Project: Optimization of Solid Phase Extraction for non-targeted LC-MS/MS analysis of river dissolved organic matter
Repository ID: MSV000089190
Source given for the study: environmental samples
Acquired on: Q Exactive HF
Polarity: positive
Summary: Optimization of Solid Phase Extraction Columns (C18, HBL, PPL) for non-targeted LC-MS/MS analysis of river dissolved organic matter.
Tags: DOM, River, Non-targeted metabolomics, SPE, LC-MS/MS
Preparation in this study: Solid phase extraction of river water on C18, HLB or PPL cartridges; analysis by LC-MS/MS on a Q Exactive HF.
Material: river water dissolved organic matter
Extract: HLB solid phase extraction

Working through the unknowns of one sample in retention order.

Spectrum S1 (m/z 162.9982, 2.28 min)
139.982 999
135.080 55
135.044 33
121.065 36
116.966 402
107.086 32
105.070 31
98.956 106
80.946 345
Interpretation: Likely inorganic or metal-containing ion. (p = 0.80)

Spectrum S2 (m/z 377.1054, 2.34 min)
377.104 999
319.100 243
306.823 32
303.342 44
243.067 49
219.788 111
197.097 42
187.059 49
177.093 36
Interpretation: Ion formula probably C13H22NaO11+. Another ion of the same compound would help confirm this.

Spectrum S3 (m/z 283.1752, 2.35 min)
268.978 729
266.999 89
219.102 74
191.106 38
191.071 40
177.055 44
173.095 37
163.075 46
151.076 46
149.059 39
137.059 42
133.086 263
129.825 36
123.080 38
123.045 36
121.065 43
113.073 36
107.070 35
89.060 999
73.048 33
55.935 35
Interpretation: [M+H]+ of C12H26O7, probably Hexaethylene glycol, OCCOCCOCCOCCOCCOCCO. Likely class: Organooxygen compounds. (p = 0.85).
Candidates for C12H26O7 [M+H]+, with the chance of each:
- Hexaethylene glycol, OCCOCCOCCOCCOCCOCCO 85%
- not listed 15%
Peak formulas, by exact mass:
- 89.060 C4H9O2+ (*CCOCCO)
- 121.065 C8H9O+ (loss of C4H18O6)
- 133.086 C6H13O3+ (*CCOCCOCCO)
- 137.059 C8H9O2+ (loss of C4H18O5)
- 151.076 C9H11O2+ (loss of C3H16O5)

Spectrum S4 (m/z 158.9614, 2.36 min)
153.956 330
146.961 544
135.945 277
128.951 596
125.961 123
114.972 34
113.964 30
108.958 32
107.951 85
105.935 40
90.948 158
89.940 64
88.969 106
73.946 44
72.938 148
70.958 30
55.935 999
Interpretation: Likely inorganic or metal-containing ion. (p = 0.80)

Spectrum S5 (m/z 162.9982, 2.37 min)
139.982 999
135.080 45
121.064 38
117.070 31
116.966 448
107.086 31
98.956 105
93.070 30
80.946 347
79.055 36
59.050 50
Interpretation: Likely inorganic or metal-containing ion. (p = 0.80)

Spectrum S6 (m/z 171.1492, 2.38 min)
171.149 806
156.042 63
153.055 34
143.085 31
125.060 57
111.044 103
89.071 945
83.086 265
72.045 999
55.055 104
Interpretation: C9H19N2O+; most likely C9H18N2O as [M+H]+. No structure assigned. (p = 0.88).
Candidates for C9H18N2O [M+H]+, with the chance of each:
- 3-Cyclohexyl-1,1-dimethylurea, CN(C)C(=O)NC1CCCCC1 23%
- not listed 77%
Peak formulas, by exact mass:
- 55.055 C4H7+ (loss of C5H12N2O)
- 72.045 C3H6NO+ (loss of C6H13N)
- 83.086 C6H11+ (loss of C3H8N2O)
- 89.071 C3H9N2O+ (loss of C6H10)
- 171.149 C9H19N2O+ (precursor)

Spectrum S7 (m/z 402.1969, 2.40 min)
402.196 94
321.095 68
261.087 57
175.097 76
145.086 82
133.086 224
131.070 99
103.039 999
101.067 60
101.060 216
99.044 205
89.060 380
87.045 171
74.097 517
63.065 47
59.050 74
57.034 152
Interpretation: Ion formula probably C15H32NO11+. (p = 0.82).
Peak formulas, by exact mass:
- 57.034 C3H5O+
- 59.050 C3H7O+
- 87.045 C4H7O2+
- 89.060 C4H9O2+
- 99.044 C5H7O2+
- 101.060 C5H9O2+
- 103.039 C4H7O3+
- 131.070 C6H11O3+
- 133.086 C6H13O3+
- 145.086 C7H13O3+
- 175.097 C8H15O4+
- 402.196 C15H32NO11+ (precursor)

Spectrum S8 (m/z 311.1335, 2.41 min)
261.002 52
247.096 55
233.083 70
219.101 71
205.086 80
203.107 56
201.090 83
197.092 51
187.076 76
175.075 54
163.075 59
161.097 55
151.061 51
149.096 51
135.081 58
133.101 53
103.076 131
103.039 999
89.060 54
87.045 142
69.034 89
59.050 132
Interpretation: Ion formula probably C12H23O9+. (p = 0.76).
Peak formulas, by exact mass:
- 59.050 C3H7O+
- 69.034 C4H5O+
- 87.045 C4H7O2+
- 89.060 C4H9O2+
- 103.039 C4H7O3+
- 103.076 C5H11O2+
- 133.101 C10H13+ (loss of C2H10O9)
- 135.081 C9H11O+ (loss of C3H12O8)
- 149.096 C10H13O+ (loss of C2H10O8)
- 161.097 C11H13O+ (loss of CH10O8)
- 163.075 C10H11O2+ (loss of C2H12O7)
- 175.075 C11H11O2+ (loss of CH12O7)

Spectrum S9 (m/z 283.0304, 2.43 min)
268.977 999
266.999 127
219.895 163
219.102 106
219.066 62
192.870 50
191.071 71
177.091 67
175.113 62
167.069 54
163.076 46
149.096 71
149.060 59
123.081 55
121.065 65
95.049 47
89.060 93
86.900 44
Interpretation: Likely inorganic or metal-containing ion. A better scan would help confirm this. (p = 0.78)

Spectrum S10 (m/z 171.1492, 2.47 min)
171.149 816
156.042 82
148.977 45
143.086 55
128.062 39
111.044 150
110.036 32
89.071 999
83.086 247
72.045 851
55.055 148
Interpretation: C9H19N2O+; most likely C9H18N2O as [M+H]+. No structure assigned. (p = 0.88).
Candidates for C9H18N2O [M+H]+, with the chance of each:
- 3-Cyclohexyl-1,1-dimethylurea, CN(C)C(=O)NC1CCCCC1 23%
- not listed 77%
Peak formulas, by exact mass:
- 55.055 C4H7+ (loss of C5H12N2O)
- 72.045 C3H6NO+ (loss of C6H13N)
- 83.086 C6H11+ (loss of C3H8N2O)
- 89.071 C3H9N2O+ (loss of C6H10)
- 171.149 C9H19N2O+ (precursor)

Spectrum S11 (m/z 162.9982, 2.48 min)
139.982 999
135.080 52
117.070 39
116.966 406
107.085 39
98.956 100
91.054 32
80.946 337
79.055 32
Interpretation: Likely inorganic or metal-containing ion. (p = 0.80)

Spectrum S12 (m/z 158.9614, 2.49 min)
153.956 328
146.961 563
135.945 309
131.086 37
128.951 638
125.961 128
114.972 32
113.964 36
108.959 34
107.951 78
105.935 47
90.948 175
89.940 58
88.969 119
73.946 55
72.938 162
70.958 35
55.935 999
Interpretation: Likely inorganic or metal-containing ion. (p = 0.80)

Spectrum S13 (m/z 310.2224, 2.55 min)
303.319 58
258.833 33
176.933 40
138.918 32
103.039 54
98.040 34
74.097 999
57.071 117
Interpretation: Ion formula probably C14H32NO6+. (p = 0.89).
Peak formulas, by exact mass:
- 57.071 C4H9+
- 74.097 C4H12N+
- 103.039 C4H7O3+

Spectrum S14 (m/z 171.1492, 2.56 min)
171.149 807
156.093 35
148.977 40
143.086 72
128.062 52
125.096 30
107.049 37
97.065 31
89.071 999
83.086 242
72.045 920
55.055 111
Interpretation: C9H19N2O+; most likely C9H18N2O as [M+H]+. No structure assigned. (p = 0.89).
Candidates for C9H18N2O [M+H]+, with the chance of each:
- 3-Cyclohexyl-1,1-dimethylurea, CN(C)C(=O)NC1CCCCC1 23%
- not listed 77%
Peak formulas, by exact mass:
- 55.055 C4H7+ (loss of C5H12N2O)
- 72.045 C3H6NO+ (loss of C6H13N)
- 83.086 C6H11+ (loss of C3H8N2O)
- 89.071 C3H9N2O+ (loss of C6H10)
- 171.149 C9H19N2O+ (precursor)

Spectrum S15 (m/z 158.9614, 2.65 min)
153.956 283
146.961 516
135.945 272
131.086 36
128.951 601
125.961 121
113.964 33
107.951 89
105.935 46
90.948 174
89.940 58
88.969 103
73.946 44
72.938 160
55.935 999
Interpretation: Likely inorganic or metal-containing ion. (p = 0.80)

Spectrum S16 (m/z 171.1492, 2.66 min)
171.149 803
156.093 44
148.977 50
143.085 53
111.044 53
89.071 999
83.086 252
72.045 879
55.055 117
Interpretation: C9H19N2O+; most likely C9H18N2O as [M+H]+. No structure assigned. (p = 0.90).
Candidates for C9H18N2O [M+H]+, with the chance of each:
- 3-Cyclohexyl-1,1-dimethylurea, CN(C)C(=O)NC1CCCCC1 24%
- not listed 76%
Peak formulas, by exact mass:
- 55.055 C4H7+ (loss of C5H12N2O)
- 72.045 C3H6NO+ (loss of C6H13N)
- 83.086 C6H11+ (loss of C3H8N2O)
- 89.071 C3H9N2O+ (loss of C6H10)
- 171.149 C9H19N2O+ (precursor)

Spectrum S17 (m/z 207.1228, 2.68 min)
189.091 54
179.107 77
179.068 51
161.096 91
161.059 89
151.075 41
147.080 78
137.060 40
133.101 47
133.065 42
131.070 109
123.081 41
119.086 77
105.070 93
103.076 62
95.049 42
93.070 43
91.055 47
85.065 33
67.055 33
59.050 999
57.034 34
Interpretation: C9H19O5+; most likely C9H18O5 as [M+H]+. No structure assigned. (p = 0.84).
Peak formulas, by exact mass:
- 59.050 C3H7O+ (loss of C6H12O4)
- 91.055 C7H7+ (loss of C2H12O5)
- 93.070 C7H9+ (loss of C2H10O5)
- 95.049 C6H7O+ (loss of C3H12O4)
- 103.076 C5H11O2+ (loss of C4H8O3)
- 105.070 C8H9+ (loss of CH10O5)
- 123.081 C8H11O+ (loss of CH8O4)
- 131.070 C6H11O3+ (loss of C3H8O2)
- 137.060 C8H9O2+ (loss of CH10O3)

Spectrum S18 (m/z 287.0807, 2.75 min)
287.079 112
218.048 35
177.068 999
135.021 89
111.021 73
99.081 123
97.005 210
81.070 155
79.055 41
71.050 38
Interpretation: [M+H]+ of C9H20O6P2, probably CCC1(COP(C)(=O)OC)COP(C)(=O)OC1. Likely class: Organooxygen compounds. (p = 0.77).
Candidates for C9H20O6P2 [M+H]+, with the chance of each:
- CCC1(COP(C)(=O)OC)COP(C)(=O)OC1 77%
- not listed 23%
Peak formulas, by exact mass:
- 79.055 C6H7+
- 81.070 C6H9+
- 97.005 CH6O3P+ (loss of C8H15O3P)
- 99.081 C6H11O+ (loss of C3H10O5P2)
- 111.021 C2H8O3P+ (loss of C7H13O3P)
- 135.021 C4H8O3P+ (loss of C5H13O3P)
- 177.068 C7H14O3P+ (*CC1(CC)COP(C)(=O)OC1)
- 287.079 C9H21O6P2+ (precursor)

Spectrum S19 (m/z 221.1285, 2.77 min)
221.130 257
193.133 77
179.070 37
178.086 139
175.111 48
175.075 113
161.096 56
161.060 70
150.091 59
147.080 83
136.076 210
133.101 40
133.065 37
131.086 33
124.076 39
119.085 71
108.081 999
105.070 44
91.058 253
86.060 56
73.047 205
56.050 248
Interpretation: C12H17N2O2+; most likely C12H16N2O2 as [M+H]+. No structure assigned. (p = 0.75).
Peak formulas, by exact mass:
- 56.050 C3H6N+ (loss of C9H11NO2)
- 86.060 C4H8NO+ (loss of C8H9NO)
- 105.070 C8H9+ (loss of C4H8N2O2)
- 108.081 C7H10N+ (loss of C5H7NO2)
- 119.085 C9H11+ (loss of C3H6N2O2)
- 133.101 C10H13+ (loss of C2H4N2O2)
- 136.076 C8H10NO+ (loss of C4H7NO)
- 147.080 C10H11O+ (loss of C2H6N2O)
- 150.091 C9H12NO+ (loss of C3H5NO)
- 161.060 C10H9O2+ (loss of C2H8N2)
- 161.096 C11H13O+ (loss of CH4N2O)
- 175.075 C11H11O2+ (loss of CH6N2)
- 178.086 C10H12NO2+ (loss of C2H5N)
- 193.133 C11H17N2O+ (loss of CO)
- 221.130 C12H17N2O2+ (precursor)

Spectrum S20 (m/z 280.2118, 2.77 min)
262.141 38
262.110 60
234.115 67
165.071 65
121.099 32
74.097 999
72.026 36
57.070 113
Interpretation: Ion formula probably C13H30NO5+. (p = 0.83).
Peak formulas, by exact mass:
- 57.070 C4H9+
- 74.097 C4H12N+

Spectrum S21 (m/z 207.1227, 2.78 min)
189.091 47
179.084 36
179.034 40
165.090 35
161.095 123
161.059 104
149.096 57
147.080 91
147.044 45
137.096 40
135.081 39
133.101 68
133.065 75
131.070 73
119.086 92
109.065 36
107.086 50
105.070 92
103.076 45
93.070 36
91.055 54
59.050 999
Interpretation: C9H19O5+; most likely C9H18O5 as [M+H]+. No structure assigned. (p = 0.83).
Peak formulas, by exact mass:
- 59.050 C3H7O+ (loss of C6H12O4)
- 91.055 C7H7+ (loss of C2H12O5)
- 103.076 C5H11O2+ (loss of C4H8O3)
- 105.070 C8H9+ (loss of CH10O5)
- 107.086 C8H11+ (loss of CH8O5)
- 131.070 C6H11O3+ (loss of C3H8O2)

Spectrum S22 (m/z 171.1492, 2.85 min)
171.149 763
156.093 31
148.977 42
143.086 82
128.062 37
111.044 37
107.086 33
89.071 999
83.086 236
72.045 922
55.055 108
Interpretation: C9H19N2O+; most likely C9H18N2O as [M+H]+. No structure assigned. (p = 0.89).
Candidates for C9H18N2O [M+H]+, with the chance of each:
- 3-Cyclohexyl-1,1-dimethylurea, CN(C)C(=O)NC1CCCCC1 23%
- not listed 77%
Peak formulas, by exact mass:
- 55.055 C4H7+ (loss of C5H12N2O)
- 72.045 C3H6NO+ (loss of C6H13N)
- 83.086 C6H11+ (loss of C3H8N2O)
- 89.071 C3H9N2O+ (loss of C6H10)
- 171.149 C9H19N2O+ (precursor)
